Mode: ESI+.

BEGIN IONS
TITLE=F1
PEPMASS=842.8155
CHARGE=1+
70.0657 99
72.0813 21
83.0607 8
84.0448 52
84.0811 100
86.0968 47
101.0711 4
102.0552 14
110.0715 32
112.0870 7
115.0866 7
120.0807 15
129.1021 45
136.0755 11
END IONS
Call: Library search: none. Formula: undetermined. Small ions: 120.0807 C8H10N+, 115.0866 C5H11N2O+, 112.0870 C5H10N3+, 102.0552 C4H8NO2+, 86.0968 C5H12N+, 84.0811 C5H10N+, 84.0448 C4H6NO+, 83.0607 C4H7N2+, 72.0813 C4H10N+, 70.0657 C4H8N+. Often a marker: 86.0968 (leucine or isoleucine immonium), 84.0811 (lysine or pipecolate immonium), 84.0448 (glutamate or glutamine fragment); isomers are possible. RT = 6.2 min

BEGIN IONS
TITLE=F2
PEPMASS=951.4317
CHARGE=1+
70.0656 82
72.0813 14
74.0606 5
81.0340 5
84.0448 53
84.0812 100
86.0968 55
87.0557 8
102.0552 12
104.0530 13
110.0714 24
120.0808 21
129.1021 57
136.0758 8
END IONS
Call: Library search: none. Formula: undetermined. Small ions: 120.0808 C8H10N+, 110.0714 C5H8N3+, 102.0552 C4H8NO2+, 87.0557 C3H7N2O+, 86.0968 C5H12N+, 84.0812 C5H10N+, 84.0448 C4H6NO+, 81.0340 C5H5O+, 74.0606 C3H8NO+, 72.0813 C4H10N+, 70.0656 C4H8N+. Often a marker: 120.0808 (phenylalanine immonium), 110.0714 (histidine immonium), 86.0968 (leucine or isoleucine immonium); isomers are possible. RT = 6.2 min

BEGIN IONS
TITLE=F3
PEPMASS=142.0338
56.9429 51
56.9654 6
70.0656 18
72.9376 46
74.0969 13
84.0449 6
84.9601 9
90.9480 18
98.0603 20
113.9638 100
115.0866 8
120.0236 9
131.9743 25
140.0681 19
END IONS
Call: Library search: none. Formula: undetermined. Small ions: 84.0449 C4H6NO+, 70.0656 C4H8N+. Often a marker: 70.0656 (proline immonium); isomers are possible. RT = 6.8 min

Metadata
Organism: Mus musculus
Instrument: Q Exactive Plus
Run details: health: acute Chagas disease; strain: C3H/HeJ; time: 17 days after infection; method: C8 column, positive mode, Q Exactive Plus; material: liver; treatment: infected, carnitine
Study: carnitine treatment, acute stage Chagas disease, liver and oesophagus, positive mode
